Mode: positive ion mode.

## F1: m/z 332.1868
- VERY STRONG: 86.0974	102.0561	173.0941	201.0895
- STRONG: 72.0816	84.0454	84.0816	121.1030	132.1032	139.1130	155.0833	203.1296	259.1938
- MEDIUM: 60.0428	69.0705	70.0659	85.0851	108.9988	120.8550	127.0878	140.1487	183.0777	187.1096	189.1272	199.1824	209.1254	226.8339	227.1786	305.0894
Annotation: By mass alone: 139.1130 C9H15O+, 132.1032 C6H14NO2+, 127.0878 C6H11N2O+, 102.0561 C4H8NO2+, 86.0974 C5H12N+, 84.0816 C5H10N+, 84.0454 C4H6NO+, 72.0816 C4H10N+, 70.0659 C4H8N+, 69.0705 C5H9+, 60.0428 C2H6NO+. Formula: undetermined. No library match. Retention 3.4 min.

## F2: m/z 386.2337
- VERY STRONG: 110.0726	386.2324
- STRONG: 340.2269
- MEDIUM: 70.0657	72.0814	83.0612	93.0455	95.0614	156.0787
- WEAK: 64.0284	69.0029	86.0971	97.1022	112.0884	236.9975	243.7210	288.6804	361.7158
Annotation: Tentative composition C18H32N3O6+. Likely class: Carboxylic acids and derivatives. Retention 3.4 min.
Assigned peaks: 386.2324 C18H32N3O6+ (precursor); 95.0614 C5H7N2+; 93.0455 C5H5N2+; 86.0971 C5H12N+; 83.0612 C4H7N2+; 72.0814 C4H10N+; 70.0657 C4H8N+

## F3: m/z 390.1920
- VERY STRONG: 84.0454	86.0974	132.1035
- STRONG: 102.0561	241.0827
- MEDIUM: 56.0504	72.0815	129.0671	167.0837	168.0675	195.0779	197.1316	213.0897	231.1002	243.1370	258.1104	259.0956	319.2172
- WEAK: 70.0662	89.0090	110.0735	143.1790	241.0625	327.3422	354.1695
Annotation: [M+H]+ of C16H27N3O8; a weak lead is Glu-Glu-Leu, CC(C)CC(NC(=O)C(CCC(=O)O)NC(=O)C(N)CCC(=O)O)C(=O)O or something close to it. A better scan would help confirm this. Retention 3.4 min.
Assigned peaks: 259.0956 C15H15O4+; 241.0827 C10H13N2O5+; 231.1002 C14H15O3+; 197.1316 C15H17+; 195.0779 C9H11N2O3+; 132.1035 C6H14NO2+; 129.0671 C5H9N2O2+; 102.0561 C4H8NO2+; 86.0974 C5H12N+; 84.0454 C4H6NO+; 72.0815 C4H10N+; 56.0504 C3H6N+
Possible structures for C16H27N3O8 [M+H]+ (probability): Glu-Glu-Leu, CC(C)CC(NC(=O)C(CCC(=O)O)NC(=O)C(N)CCC(=O)O)C(=O)O 0.25; Glu-Glu-Ile, CCC(C)C(NC(=O)C(CCC(=O)O)NC(=O)C(N)CCC(=O)O)C(=O)O 0.04; other 0.71

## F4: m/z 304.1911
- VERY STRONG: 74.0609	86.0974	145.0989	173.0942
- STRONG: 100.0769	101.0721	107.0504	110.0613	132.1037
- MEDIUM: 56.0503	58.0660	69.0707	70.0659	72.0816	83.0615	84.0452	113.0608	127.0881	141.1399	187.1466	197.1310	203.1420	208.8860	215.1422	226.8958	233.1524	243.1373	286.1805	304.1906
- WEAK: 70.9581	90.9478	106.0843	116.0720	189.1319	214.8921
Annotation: Tentative composition C18H26NO3+. Retention 3.4 min.
Assigned peaks: 304.1906 C18H26NO3+ (precursor); 286.1805 C18H24NO2+ (loss of H2O); 243.1373 C16H19O2+ (loss of C2H7NO); 233.1524 C15H21O2+ (loss of C3H5NO); 215.1422 C15H19O+ (loss of C3H7NO2); 203.1420 C14H19O+; 197.1310 C15H17+; 187.1466 C14H19+; 113.0608 C6H9O2+; 110.0613 C6H8NO+; 107.0504 C7H7O+; 100.0769 C5H10NO+; 86.0974 C5H12N+; 84.0452 C4H6NO+; 74.0609 C3H8NO+; 72.0816 C4H10N+; 70.0659 C4H8N+; 69.0707 C5H9+; 58.0660 C3H8N+; 56.0503 C3H6N+

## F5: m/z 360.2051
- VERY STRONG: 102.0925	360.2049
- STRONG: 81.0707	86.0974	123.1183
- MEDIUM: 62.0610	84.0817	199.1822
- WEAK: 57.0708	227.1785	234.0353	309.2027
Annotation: Likely formula C17H29NO7 ([M+H]+, ion C17H30NO7+). A better scan would help confirm this. Retention 3.4 min.
Assigned peaks: 360.2049 C17H30NO7+ (precursor); 123.1183 C9H15+; 102.0925 C5H12NO+; 86.0974 C5H12N+; 84.0817 C5H10N+; 81.0707 C6H9+; 62.0610 C2H8NO+
Possible structures for C17H29NO7 [M+H]+ (probability): CC1(C)CC(OC(=O)CC(CC(=O)O)C(=O)O)CC(C)(C)N1CCO (in silico) 0.11; other 0.89

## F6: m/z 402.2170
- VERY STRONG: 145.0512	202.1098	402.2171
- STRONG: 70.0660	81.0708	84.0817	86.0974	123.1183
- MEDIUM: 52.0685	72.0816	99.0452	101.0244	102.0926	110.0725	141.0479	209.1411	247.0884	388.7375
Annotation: By mass alone: 123.1183 C9H15+, 102.0926 C5H12NO+, 86.0974 C5H12N+, 84.0817 C5H10N+, 81.0708 C6H9+, 72.0816 C4H10N+, 70.0660 C4H8N+. Formula: undetermined. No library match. Retention 3.5 min.

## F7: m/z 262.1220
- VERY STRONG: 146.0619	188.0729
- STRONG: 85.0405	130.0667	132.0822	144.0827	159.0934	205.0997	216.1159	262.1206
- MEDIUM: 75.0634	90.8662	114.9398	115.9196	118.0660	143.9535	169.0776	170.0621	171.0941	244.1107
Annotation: Tentative composition C10H20N3O3S+. Retention 3.5 min.
Assigned peaks: 262.1206 C10H20N3O3S+ (precursor); 244.1107 C10H18N3O2S+ (loss of H2O); 216.1159 C9H18N3OS+ (loss of CH2O2); 205.0997 C8H17N2O2S+ (loss of C2H3NO); 188.0729 C8H14NO2S+ (loss of C2H6N2O); 171.0941 C8H15N2S+ (loss of C2H5NO3); 170.0621 C8H12NOS+ (loss of C2H8N2O2); 146.0619 C6H12NOS+; 144.0827 C7H14NS+; 132.0822 C9H10N+; 130.0667 C9H8N+; 118.0660 C8H8N+; 85.0405 C3H5N2O+

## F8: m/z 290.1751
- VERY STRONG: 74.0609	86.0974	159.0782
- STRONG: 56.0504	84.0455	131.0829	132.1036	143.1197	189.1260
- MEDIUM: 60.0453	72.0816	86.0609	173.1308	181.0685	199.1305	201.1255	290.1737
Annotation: By mass alone: 86.0974 C5H12N+, 86.0609 C4H8NO+, 84.0455 C4H6NO+, 74.0609 C3H8NO+, 72.0816 C4H10N+, 60.0453 C2H6NO+, 56.0504 C3H6N+. Formula: undetermined. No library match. Retention 3.4 min.

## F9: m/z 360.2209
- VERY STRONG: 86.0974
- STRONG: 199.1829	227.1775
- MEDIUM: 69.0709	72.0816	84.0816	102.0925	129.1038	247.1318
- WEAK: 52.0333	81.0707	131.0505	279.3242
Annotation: By mass alone: 102.0925 C5H12NO+, 86.0974 C5H12N+, 69.0709 C5H9+. Tentative formulas, best first: C21H30NO4+ (score 0.17, explains 74%). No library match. Retention 3.4 min.

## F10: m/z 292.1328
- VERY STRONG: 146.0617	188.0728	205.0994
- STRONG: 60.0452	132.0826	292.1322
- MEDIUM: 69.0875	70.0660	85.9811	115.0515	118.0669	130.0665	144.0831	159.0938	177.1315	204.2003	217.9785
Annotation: By mass alone: 70.0660 C4H8N+, 60.0452 C2H6NO+. Tentative formulas, best first: C11H22N3O4S+ (score 0.23, explains 84%). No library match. Retention 3.4 min.

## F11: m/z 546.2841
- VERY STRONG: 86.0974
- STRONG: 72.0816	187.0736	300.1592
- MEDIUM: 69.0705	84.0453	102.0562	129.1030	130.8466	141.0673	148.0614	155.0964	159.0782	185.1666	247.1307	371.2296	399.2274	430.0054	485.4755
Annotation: Likely formula C23H39N5O10 ([M+H]+, ion C23H40N5O10+). A better scan would help confirm this. Retention 3.5 min.
Assigned peaks: 300.1592 C18H22NO3+; 185.1666 C10H21N2O+; 141.0673 C6H9N2O2+; 129.1030 C6H13N2O+; 102.0562 C4H8NO2+; 86.0974 C5H12N+; 84.0453 C4H6NO+; 72.0816 C4H10N+; 69.0705 C5H9+
Possible structures for C23H39N5O10 [M+H]+ (probability): CCC(C)C(NC(=O)C(CCC(=O)O)NC(=O)CN)C(=O)NC(C(=O)NC(CCC(=O)O)C(=O)O)C(C)C (in silico) 0.10; other 0.90

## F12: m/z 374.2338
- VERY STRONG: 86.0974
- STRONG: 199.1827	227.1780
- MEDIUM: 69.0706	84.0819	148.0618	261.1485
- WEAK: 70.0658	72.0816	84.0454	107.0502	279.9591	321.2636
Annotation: Tentative formulas, best first: C22H32NO4+ (score 0.73, explains 80%). If C22H32NO4+: fragments: 261.1485 C16H21O3+, 227.1780 C17H23+, 148.0618 C5H10NO4+, 86.0974 C5H12N+, 84.0819 C5H10N+, 69.0706 C5H9+. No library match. Retention 3.5 min.

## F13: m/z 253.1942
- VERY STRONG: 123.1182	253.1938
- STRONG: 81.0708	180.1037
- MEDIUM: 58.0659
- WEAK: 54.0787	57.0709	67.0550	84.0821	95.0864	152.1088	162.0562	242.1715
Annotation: Likely formula C14H24N2O2 ([M+H]+, ion C14H25N2O2+). A better scan would help confirm this. Retention 3.4 min.
Assigned peaks: 253.1938 C14H25N2O2+ (precursor); 180.1037 C10H14NO2+ (loss of C4H11N); 123.1182 C9H15+; 95.0864 C7H11+; 84.0821 C5H10N+; 81.0708 C6H9+; 67.0550 C5H7+; 58.0659 C3H8N+; 57.0709 C4H9+
Possible structures for C14H24N2O2 [M+H]+ (probability): CC1CC(=O)N(C2CC(C)(C)NC(C)(C)C2)C1=O 0.28; 1-(2,2,6,6-tetramethylpiperidin-4-yl)piperidine-2,6-dione, CC1(C)CC(N2C(=O)CCCC2=O)CC(C)(C)N1 0.12; other 0.60

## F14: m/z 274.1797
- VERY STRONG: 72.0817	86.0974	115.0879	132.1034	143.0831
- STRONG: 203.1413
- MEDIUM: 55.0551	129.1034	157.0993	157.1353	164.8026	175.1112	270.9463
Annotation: Likely formula C12H23N3O4 ([M+H]+, ion C12H24N3O4+). A better scan would help confirm this. Retention 3.4 min.
Assigned peaks: 143.0831 C6H11N2O2+; 132.1034 C6H14NO2+; 129.1034 C6H13N2O+; 115.0879 C5H11N2O+; 86.0974 C5H12N+; 72.0817 C4H10N+; 55.0551 C4H7+

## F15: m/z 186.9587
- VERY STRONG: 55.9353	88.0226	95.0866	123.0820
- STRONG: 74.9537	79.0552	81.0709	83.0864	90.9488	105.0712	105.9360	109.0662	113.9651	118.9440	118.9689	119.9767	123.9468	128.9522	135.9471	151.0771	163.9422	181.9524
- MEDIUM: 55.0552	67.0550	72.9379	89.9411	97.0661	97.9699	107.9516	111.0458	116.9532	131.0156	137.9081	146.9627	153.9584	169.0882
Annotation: Likely inorganic or metal-containing ion. Retention 3.4 min.

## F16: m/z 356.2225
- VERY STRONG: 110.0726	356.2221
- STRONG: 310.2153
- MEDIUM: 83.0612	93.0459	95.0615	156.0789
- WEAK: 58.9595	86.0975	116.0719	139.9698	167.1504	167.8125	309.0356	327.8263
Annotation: Likely formula C17H29N3O5 ([M+H]+, ion C17H30N3O5+). A better scan would help confirm this. Retention 3.5 min.
Assigned peaks: 356.2221 C17H30N3O5+ (precursor); 310.2153 C16H28N3O3+ (loss of CH2O2); 95.0615 C5H7N2+; 93.0459 C5H5N2+; 83.0612 C4H7N2+

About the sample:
Organism or sample type: Mus musculus
Instrument: Q Exactive
Title: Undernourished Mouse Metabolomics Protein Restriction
